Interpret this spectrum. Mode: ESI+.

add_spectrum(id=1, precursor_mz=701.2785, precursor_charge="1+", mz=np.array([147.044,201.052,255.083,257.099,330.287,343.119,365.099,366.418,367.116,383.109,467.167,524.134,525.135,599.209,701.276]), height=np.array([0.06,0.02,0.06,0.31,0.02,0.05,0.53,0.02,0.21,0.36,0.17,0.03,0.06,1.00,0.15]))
Ranked ion formulas (unconfirmed): C35H40F3N4O8+ (90% of fragment height). If right, neutral C35H39F3N4O8, [M+H]+. Assuming C35H40F3N4O8+: fragments: 599.209 C33H29F2N4O5+, 147.044 C9H7O2+. Observed at 7.1 min.

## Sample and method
Sample origin: Viburnum dentatum
Mass spectrometer: Orbitrap Fusion
Setting: botanical garden, adult live plants
Material: leaf
Study: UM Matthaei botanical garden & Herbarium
